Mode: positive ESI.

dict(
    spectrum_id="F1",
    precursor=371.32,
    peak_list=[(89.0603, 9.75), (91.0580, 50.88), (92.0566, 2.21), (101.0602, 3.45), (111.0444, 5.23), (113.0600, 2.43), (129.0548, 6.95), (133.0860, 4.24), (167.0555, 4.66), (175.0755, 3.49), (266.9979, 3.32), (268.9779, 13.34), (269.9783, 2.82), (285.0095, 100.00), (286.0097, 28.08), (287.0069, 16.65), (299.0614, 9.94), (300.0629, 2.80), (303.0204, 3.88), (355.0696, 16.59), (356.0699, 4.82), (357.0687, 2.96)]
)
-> Reads as siloxane background ion. Retention 10.4 min.

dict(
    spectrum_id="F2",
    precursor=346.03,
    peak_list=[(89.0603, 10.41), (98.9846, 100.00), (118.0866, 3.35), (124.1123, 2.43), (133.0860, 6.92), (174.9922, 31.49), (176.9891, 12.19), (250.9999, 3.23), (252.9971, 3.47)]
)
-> Fragments with one fitting formula: 89.0603 C4H9O2+. Retention 9.7 min.

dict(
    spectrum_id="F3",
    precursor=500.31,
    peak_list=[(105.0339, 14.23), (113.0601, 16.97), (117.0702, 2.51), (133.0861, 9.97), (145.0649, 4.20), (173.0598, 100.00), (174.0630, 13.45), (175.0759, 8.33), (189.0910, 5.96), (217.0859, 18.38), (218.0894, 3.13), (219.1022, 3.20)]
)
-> Fragments with one fitting formula: 113.0601 C6H9O2+. Retention 10.2 min.

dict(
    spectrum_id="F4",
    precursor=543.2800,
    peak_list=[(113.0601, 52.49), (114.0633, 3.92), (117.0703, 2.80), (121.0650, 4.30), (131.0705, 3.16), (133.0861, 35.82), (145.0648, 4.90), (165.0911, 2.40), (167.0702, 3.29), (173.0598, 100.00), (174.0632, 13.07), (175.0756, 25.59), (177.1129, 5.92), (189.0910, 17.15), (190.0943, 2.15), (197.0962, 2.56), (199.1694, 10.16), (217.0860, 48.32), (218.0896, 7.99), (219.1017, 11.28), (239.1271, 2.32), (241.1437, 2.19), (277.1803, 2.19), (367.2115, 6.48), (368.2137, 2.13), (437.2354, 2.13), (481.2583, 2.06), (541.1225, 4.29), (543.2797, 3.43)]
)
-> Fragments with one fitting formula: 113.0601 C6H9O2+. Retention 10.4 min.

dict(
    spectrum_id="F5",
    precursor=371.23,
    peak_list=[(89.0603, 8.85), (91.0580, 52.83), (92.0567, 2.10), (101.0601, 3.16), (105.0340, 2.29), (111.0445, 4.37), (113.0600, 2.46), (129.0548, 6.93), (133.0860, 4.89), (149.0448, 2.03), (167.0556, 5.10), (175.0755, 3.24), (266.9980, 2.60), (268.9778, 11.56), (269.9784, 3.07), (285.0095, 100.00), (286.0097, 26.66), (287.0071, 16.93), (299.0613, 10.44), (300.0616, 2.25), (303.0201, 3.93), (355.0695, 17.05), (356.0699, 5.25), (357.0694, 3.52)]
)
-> Reads as siloxane background ion. Retention 10.4 min.

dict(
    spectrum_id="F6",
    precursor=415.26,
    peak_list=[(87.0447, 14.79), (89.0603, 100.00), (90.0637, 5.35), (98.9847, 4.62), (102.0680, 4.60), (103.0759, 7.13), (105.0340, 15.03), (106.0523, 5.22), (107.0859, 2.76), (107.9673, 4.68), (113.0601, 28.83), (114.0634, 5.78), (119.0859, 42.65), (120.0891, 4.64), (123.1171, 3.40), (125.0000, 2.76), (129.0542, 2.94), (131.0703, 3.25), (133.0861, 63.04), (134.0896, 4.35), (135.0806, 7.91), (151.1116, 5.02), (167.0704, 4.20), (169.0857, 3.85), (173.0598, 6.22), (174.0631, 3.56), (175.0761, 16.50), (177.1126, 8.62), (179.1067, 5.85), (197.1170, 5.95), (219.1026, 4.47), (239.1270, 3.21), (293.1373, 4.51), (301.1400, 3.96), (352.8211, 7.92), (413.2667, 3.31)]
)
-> Fragments with one fitting formula: 135.0806 C9H11O+, 119.0859 C9H11+, 113.0601 C6H9O2+, 103.0759 C5H11O2+, 89.0603 C4H9O2+, 87.0447 C4H7O2+. Often a marker: 89.0603 (polyethylene glycol unit); isomers are possible. Retention 9.7 min.

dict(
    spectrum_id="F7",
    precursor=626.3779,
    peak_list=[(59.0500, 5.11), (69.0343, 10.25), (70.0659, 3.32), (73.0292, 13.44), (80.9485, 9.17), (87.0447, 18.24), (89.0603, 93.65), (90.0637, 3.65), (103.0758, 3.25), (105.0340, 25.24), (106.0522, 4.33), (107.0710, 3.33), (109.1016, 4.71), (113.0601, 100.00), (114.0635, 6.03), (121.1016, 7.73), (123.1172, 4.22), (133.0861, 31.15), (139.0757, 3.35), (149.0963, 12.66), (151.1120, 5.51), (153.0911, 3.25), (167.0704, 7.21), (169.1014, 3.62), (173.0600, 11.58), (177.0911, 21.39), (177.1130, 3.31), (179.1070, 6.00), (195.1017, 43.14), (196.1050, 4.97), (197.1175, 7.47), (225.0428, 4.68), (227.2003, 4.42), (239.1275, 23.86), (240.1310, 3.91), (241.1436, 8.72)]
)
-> Fragments with one fitting formula: 151.1120 C10H15O+, 121.1016 C9H13+, 113.0601 C6H9O2+, 89.0603 C4H9O2+, 87.0447 C4H7O2+, 73.0292 C3H5O2+, 69.0343 C4H5O+. Often a marker: 89.0603 (polyethylene glycol unit); isomers are possible. Retention 10.2 min.

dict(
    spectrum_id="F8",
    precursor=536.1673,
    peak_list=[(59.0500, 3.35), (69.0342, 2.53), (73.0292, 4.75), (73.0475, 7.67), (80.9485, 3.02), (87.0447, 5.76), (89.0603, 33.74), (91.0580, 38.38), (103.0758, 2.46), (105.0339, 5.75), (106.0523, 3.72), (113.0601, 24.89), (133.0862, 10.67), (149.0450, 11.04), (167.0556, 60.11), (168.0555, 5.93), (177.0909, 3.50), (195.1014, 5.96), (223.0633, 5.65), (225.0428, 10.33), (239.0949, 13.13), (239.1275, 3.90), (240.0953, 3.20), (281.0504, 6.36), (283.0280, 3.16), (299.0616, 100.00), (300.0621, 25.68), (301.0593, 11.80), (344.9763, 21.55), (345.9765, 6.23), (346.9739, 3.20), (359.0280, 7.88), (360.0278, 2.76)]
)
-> Reads as siloxane background ion. Retention 9.7 min.

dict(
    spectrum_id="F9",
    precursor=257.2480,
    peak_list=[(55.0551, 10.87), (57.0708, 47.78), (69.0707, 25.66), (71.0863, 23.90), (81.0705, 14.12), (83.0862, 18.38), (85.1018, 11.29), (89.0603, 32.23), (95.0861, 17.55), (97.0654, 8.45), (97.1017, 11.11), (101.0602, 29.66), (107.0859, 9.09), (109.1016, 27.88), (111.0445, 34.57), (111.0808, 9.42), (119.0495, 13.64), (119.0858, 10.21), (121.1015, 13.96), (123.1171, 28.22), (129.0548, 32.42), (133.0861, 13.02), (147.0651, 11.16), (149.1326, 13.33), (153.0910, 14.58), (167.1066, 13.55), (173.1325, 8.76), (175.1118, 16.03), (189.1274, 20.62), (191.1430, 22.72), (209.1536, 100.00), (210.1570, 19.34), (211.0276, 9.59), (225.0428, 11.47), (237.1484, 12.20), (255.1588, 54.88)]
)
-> Fragments with one fitting formula: 101.0602 C5H9O2+, 97.1017 C7H13+, 89.0603 C4H9O2+, 85.1018 C6H13+, 83.0862 C6H11+, 71.0863 C5H11+, 69.0707 C5H9+. Often a marker: 89.0603 (polyethylene glycol unit); isomers are possible. Retention 10.4 min.

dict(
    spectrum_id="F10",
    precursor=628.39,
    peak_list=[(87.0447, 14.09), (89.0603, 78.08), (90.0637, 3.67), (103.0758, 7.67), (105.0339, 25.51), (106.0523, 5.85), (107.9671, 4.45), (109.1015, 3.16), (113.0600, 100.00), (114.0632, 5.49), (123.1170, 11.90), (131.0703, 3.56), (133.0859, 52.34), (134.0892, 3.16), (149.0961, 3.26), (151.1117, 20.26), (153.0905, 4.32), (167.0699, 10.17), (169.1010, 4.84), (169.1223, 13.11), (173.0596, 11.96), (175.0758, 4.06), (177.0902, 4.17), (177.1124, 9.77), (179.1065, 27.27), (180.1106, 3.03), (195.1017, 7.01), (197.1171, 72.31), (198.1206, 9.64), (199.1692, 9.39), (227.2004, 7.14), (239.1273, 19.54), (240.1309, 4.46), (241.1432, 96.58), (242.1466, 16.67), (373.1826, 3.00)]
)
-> Fragments with one fitting formula: 123.1170 C9H15+, 113.0600 C6H9O2+, 103.0758 C5H11O2+, 89.0603 C4H9O2+, 87.0447 C4H7O2+. Often a marker: 89.0603 (polyethylene glycol unit); isomers are possible. Retention 9.6 min.

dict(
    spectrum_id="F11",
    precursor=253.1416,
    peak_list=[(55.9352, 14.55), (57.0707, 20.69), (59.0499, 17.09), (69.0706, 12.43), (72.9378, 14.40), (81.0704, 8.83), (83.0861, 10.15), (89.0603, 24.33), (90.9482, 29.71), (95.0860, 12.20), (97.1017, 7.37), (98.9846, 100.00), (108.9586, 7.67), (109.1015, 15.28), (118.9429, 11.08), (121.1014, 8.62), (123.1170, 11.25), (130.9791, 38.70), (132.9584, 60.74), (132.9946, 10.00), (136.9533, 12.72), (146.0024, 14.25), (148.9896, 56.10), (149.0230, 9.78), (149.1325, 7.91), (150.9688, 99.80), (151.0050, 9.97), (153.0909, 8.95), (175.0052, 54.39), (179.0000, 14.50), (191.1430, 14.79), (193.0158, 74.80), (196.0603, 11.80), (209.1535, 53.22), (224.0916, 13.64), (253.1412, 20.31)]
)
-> Fragments with one fitting formula: 149.1325 C11H17+, 123.1170 C9H15+, 109.1015 C8H13+, 97.1017 C7H13+, 95.0860 C7H11+, 89.0603 C4H9O2+, 83.0861 C6H11+, 81.0704 C6H9+, 69.0706 C5H9+, 59.0499 C3H7O+, 57.0707 C4H9+. Often a marker: 89.0603 (polyethylene glycol unit); isomers are possible. Retention 9.7 min.

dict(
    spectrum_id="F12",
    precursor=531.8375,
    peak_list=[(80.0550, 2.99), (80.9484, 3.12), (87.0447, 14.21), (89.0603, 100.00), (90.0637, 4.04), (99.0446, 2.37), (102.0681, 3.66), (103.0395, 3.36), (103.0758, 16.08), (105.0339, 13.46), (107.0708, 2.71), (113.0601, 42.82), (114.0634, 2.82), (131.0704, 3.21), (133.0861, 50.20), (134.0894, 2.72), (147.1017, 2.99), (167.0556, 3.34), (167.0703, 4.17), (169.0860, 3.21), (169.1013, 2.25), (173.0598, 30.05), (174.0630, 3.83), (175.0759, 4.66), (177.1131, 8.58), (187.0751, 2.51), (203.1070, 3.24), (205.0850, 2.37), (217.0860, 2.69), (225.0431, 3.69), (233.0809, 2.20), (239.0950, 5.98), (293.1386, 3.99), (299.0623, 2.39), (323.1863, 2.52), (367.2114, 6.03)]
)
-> Fragments with one fitting formula: 113.0601 C6H9O2+, 103.0758 C5H11O2+, 89.0603 C4H9O2+, 87.0447 C4H7O2+. Often a marker: 89.0603 (polyethylene glycol unit); isomers are possible. Retention 10.2 min.

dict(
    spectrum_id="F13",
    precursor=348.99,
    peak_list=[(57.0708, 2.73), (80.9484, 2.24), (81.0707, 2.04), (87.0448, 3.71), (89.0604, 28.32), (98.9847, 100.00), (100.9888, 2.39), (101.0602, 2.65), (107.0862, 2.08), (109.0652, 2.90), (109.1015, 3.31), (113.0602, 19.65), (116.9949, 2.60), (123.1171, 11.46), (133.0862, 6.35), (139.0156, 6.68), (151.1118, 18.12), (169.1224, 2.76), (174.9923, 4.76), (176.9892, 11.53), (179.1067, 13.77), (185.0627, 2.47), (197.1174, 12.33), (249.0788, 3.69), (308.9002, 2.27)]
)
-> Fragments with one fitting formula: 123.1171 C9H15+, 113.0602 C6H9O2+, 89.0604 C4H9O2+. Often a marker: 89.0604 (polyethylene glycol unit); isomers are possible. Retention 9.7 min.

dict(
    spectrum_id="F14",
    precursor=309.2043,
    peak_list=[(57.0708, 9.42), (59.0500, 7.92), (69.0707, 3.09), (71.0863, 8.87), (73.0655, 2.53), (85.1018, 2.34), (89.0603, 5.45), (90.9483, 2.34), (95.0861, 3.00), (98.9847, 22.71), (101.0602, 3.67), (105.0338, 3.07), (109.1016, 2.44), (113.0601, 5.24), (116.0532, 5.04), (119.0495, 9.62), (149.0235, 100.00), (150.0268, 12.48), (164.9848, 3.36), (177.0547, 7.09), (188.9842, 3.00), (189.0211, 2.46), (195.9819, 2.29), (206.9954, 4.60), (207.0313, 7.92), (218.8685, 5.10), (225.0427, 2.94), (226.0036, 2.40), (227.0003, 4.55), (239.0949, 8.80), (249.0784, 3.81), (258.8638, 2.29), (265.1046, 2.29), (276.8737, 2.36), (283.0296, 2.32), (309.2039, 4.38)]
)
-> Fragments with one fitting formula: 113.0601 C6H9O2+, 89.0603 C4H9O2+, 71.0863 C5H11+, 59.0500 C3H7O+. Retention 10.3 min.

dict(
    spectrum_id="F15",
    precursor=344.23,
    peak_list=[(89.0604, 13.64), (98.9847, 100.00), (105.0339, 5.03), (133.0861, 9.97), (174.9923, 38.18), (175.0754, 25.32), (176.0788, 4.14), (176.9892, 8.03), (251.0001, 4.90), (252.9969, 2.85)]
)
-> Fragments with one fitting formula: 89.0604 C4H9O2+. Retention 10.3 min.

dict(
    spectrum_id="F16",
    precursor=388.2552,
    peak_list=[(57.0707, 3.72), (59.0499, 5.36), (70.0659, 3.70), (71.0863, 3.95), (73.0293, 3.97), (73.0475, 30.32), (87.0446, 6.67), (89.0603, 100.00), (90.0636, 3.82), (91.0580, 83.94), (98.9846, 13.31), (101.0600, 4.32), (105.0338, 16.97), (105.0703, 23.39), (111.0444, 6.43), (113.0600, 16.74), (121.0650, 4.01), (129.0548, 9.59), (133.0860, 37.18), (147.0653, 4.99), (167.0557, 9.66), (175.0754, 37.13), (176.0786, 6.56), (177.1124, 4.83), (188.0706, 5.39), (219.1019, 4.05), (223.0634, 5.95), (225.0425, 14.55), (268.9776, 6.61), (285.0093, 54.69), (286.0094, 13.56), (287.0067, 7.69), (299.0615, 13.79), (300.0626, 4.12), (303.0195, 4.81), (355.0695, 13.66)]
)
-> Fragments with one fitting formula: 129.0548 C6H9O3+, 113.0600 C6H9O2+, 111.0444 C6H7O2+, 105.0703 C8H9+, 89.0603 C4H9O2+, 87.0446 C4H7O2+, 59.0499 C3H7O+. Often a marker: 89.0603 (polyethylene glycol unit); isomers are possible. Retention 10.4 min.

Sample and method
Source: Entotheonella (enriched from Theonella swinhoei)
Instrument: Q Exactive
Preparation in this study: Whole sponge extracts and extracts of Entotheonella-enriched cell fractions from differential centrifugation; UPLC-MS/MS or nanoLC-MS/MS on a Q Exactive.
Project: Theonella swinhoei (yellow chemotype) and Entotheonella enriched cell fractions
